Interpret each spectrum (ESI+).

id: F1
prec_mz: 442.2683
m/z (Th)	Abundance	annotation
146.058	8	C9H8NO+
149.059	15	C9H9O2+
162.052	12
187.140	80
205.131	14	C12H17N2O+
206.115	100	C12H16NO2+
207.125	21
215.137	11	C10H19N2O3+
220.132	15	C13H18NO2+
231.115	9	C18H15+
238.995	10
255.094	10
276.200	10
277.191	8	C21H25+
286.126	8
297.074	9
400.181	8
442.271	21
$$$$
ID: Ion C25H36N3O4+, likely [M+H]+ of C25H35N3O4; structure open. Likely class: Phenols. This scan alone may not settle the call. Estimated probability 0.86. Eluted at 208 s.
Candidates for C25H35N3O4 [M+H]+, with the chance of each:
  15% NCCCCN(CCCNC(=O)CCc1ccc(O)cc1)C(=O)CCc1ccc(O)cc1 (in silico)
  5% O=C(CCc1ccc(O)cc1)NCCCCNCCCNC(=O)CCc1ccc(O)cc1 (in silico)
  80% not listed

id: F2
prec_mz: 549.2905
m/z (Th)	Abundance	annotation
116.066	25
120.076	17	C3H10N3O2+
146.077	8
147.082	7
148.086	8
191.076	8	C5H11N4O4+
223.141	100	C12H19N2O2+
224.138	7
251.135	26	C13H19N2O3+
259.164	18	C15H21N3O+•
263.135	14	C14H19N2O3+
264.140	7
266.039	7
295.152	11
311.111	8	C15H19O7+
337.099	38	C15H17N2O7+
398.204	13	C22H28N3O4+
410.060	7
$$$$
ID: Best ion formula, uncertain: C27H41N4O8+. This scan alone may not settle the call. Estimated probability 0.66. Eluted at 212 s.

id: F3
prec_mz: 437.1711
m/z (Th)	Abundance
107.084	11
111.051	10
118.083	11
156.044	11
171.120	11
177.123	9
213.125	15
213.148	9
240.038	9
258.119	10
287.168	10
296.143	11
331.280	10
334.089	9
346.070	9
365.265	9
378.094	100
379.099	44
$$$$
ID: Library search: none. No confident formula. Losses from the precursor: C3H9N to 378.094. Small ions: 107.084 C8H11+. Eluted at 244 s.

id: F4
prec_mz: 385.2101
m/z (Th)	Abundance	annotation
90.939	9
105.030	15
107.044	24	C2H7N2O3+
121.062	27
137.084	13
149.058	76	C9H9O2+
150.058	12
220.131	100	C13H18NO2+
221.139	14
237.159	13	C13H21N2O2+
249.039	10
255.107	11
317.120	9
321.228	10
327.172	10
343.085	11
351.055	14
353.083	11
$$$$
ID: Best ion formula, uncertain: C22H29N2O4+. Estimated probability 0.68. Eluted at 248 s.

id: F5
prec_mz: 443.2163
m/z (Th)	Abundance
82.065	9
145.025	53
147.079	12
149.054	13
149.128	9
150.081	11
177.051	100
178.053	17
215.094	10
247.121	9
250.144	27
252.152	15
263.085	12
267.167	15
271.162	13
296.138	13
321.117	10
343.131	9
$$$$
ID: Ion formula C24H31N2O6+; adduct and structure open. This scan alone may not settle the call. Eluted at 253 s.

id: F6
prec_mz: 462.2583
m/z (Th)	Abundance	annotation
116.067	57
120.076	100	C3H10N3O2+
140.060	11	C11H8+•
141.068	9	C11H9+
149.091	9	C5H13N2O3+
162.051	10
172.128	22
180.099	18	C10H14NO2+
200.126	17	C10H18NO3+
223.152	9	C10H23O5+
244.079	10	C10H14NO6+
261.122	9	C14H17N2O3+
263.141	11
264.138	10
271.203	10	C19H27O+
299.097	9
340.987	11
459.275	9
$$$$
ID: Best ion formula, uncertain: C24H36N3O6+. Estimated probability 0.74. Eluted at 256 s.
Candidates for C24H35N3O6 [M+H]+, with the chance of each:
  11% CC(C)CC(NC(=O)CC(C)O)C(=O)NC(Cc1ccccc1)C(=O)N1CCCC1C(=O)O (in silico)
  89% not listed

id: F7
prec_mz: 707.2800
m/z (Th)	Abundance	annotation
120.075	4
149.056	7	C7H10NaO2+
177.056	5
180.095	5
189.111	5	C9H17O4+
241.138	4	C11H22NaO4+
269.093	4
316.126	4
322.179	4
337.109	5
362.165	5
365.133	100
366.137	24
367.142	13
389.973	4
451.163	4	C31H24NaO2+
496.732	4
508.126	4
$$$$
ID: Best ion formula, uncertain: C40H44NaO10+. Another ion of the same compound would help confirm this. Estimated probability 0.55. Eluted at 257 s.

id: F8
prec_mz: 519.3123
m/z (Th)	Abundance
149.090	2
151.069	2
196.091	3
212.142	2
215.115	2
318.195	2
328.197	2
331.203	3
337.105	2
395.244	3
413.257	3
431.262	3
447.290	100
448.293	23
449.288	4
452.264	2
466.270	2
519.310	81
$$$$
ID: Ion C24H48NaO10+, likely [M+Na]+ of C24H48O10; structure open. Likely class: Carboxylic acids and derivatives. This scan alone may not settle the call. Estimated probability 0.79. Eluted at 302 s.
Candidates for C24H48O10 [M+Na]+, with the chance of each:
  16% CC(O)COC(C)COC(C)COC(C)COC(C)COC(C)COC(C)COCCC(=O)O
  3% CC(O)COC(C)COC(C)COC(C)COC(C)COC(C)COC(C)COC(C)C(=O)O (in silico)
  81% not listed

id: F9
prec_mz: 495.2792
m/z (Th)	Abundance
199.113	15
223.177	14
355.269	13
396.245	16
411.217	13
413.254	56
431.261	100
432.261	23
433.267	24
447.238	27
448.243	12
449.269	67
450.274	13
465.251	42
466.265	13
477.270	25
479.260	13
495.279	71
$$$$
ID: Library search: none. No confident formula. Losses from the precursor: CH2O2 to 449.269, CH2O2 + H2O to 431.261. Eluted at 314 s.

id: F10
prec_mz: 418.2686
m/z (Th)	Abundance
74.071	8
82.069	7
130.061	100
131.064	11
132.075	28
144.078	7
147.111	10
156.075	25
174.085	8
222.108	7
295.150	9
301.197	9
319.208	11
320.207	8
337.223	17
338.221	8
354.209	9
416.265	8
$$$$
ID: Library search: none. Candidate ion formulas, none certain: C23H36N3O4+ (score 0.13, explains 67%). Small ions: 156.075 C6H10N3O2+, 147.111 C6H15N2O2+, 74.071 C2H8N3+. Eluted at 324 s.

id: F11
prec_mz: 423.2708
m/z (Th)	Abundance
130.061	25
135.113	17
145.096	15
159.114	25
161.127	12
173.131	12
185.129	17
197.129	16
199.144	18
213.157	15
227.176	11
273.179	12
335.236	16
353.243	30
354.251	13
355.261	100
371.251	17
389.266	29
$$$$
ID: Ion formula C24H39O6+; adduct and structure open. Eluted at 327 s.

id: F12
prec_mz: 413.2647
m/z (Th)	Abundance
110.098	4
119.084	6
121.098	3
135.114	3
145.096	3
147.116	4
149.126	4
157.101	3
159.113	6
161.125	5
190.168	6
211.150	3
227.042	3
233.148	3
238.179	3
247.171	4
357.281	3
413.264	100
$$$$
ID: Best ion formula, uncertain: C24H38NaO4+. Eluted at 346 s.

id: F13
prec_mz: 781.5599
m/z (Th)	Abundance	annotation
215.175	4
293.246	20	C19H33O2+
309.255	52	C23H33+
310.255	13
327.269	5
331.134	5	C15H23O8+
337.100	4
337.251	23
355.261	74	C24H35O2+
356.265	27
357.269	6
373.273	100
374.274	23
387.194	4
388.194	5
391.280	48	C24H39O4+
392.281	17
413.262	4	C26H37O4+
$$$$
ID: Ion formula C48H77O8+; adduct and structure open. Likely class: Steroids and steroid derivatives. Estimated probability 1.00. Eluted at 358 s.

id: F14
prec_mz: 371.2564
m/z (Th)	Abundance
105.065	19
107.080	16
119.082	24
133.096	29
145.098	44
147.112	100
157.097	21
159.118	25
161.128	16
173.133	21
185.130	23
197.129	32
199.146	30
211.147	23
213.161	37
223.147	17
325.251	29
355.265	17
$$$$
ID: Ion formula C24H35O3+; adduct and structure open. This scan alone may not settle the call. Some main peaks are unassigned, so the spectrum may be mixed. Eluted at 363 s.

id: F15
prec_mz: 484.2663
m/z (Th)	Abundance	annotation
89.052	9
93.069	10	C7H9+
119.087	12
131.082	20
137.059	9	C8H9O2+
140.006	9
173.019	14	C3H10O6P+
185.108	9
211.148	15
229.150	10
241.198	15
247.156	8
275.111	10
294.238	11	C18H32NO2+
299.255	100	C18H35O3+
300.260	11
312.243	20
367.184	10	C16H32O7P+
$$$$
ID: Tentatively the lipid LPS 15:0 (C21H42NO9P, [M+H]+). Estimated probability 0.56. Eluted at 372 s.

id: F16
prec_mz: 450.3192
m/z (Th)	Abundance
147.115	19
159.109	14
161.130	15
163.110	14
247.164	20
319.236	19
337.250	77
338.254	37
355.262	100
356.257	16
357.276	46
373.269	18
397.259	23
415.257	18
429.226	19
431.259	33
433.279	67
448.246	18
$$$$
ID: Ion C26H44NO5+, likely [M+NH4]+ of C26H40O5; structure open. Eluted at 379 s.

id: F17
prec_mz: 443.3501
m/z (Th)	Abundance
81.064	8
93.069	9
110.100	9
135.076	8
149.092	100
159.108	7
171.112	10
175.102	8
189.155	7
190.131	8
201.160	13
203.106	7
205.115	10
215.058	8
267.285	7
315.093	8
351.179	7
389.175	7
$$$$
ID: Best ion formula, uncertain: C29H47O3+. Some main peaks are unassigned, so the spectrum may be mixed. Eluted at 439 s.

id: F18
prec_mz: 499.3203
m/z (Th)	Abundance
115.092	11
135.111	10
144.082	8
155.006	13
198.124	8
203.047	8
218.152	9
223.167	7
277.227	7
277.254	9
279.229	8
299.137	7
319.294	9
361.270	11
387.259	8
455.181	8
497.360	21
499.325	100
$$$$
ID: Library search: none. No confident formula. Small ions: 135.111 C5H15N2O2+. Eluted at 444 s.

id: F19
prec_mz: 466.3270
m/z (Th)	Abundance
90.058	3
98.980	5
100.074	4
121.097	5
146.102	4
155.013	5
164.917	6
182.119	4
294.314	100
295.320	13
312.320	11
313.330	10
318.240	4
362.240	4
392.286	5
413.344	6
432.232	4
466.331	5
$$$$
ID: Ion formula C23H49NO6P+; adduct and structure open. This scan alone may not settle the call. Eluted at 450 s.

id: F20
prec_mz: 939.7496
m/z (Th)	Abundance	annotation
173.016	10	C5H5N2O5+
308.866	8
314.241	8
337.103	9
337.949	7
340.245	7	C19H34NO4+
345.229	9
375.237	16
432.311	7
575.129	7
595.248	7
637.477	7
639.481	100	C36H68N2O5P+
640.486	37
641.473	18	C36H68NO6P+•
660.184	7
734.413	8
757.289	9
$$$$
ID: Best ion formula, uncertain: C54H104N2O8P+. Estimated probability 0.55. Eluted at 452 s.

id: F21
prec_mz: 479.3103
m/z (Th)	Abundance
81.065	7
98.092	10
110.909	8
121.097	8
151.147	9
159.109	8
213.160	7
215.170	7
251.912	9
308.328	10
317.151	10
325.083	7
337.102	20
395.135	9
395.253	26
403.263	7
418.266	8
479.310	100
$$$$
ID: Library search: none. No confident formula. Small ions: 151.147 C11H19+. Eluted at 471 s.

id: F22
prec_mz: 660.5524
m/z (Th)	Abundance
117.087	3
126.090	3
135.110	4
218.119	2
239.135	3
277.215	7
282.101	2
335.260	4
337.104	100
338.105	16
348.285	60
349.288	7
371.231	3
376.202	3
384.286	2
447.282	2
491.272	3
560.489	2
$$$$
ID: Best ion formula, uncertain: C41H74NO5+. Eluted at 481 s.

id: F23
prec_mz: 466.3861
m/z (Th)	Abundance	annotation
105.051	6
109.097	8
112.998	7
121.060	8
123.075	6
151.073	100	C9H11O2+
152.076	12
155.005	7
159.111	11
165.125	5	C11H17O+
185.111	7
213.158	7
224.058	6
226.936	7
237.110	8	C13H17O4+
357.285	8
401.313	7
447.275	6
$$$$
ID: Best ion formula, uncertain: C28H52NO4+. Estimated probability 0.60. Eluted at 487 s.

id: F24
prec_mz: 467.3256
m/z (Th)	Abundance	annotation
91.050	7	C2H7N2O2+
93.066	7	C2H9N2O2+
117.060	6
118.058	6
132.077	14
135.116	9	C10H15+
142.059	6
144.077	7
146.062	23
151.071	25
152.060	7
159.089	27	C10H11N2+
170.052	7
188.069	100	C11H10NO2+
317.206	6	C20H29O3+
364.234	7
422.332	7
465.322	7
$$$$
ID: Likely the lipid FA 18:2 amide of tryptophan (C29H42N2O3, [M+H]+). Estimated probability 0.74. Eluted at 492 s.

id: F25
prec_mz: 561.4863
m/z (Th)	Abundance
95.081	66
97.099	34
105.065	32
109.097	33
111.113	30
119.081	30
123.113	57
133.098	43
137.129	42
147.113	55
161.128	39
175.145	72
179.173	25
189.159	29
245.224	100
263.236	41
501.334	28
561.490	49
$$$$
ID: Ion formula C36H65O4+; adduct and structure open. This scan alone may not settle the call. Some main peaks are unassigned, so the spectrum may be mixed. Eluted at 509 s.

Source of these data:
Species: Mus musculus
Instrument: maXis
Sample metadata: strain: C57BL/6NHsd; material: feces
Title: Letrozole Treated Mice Fecal Metabolome
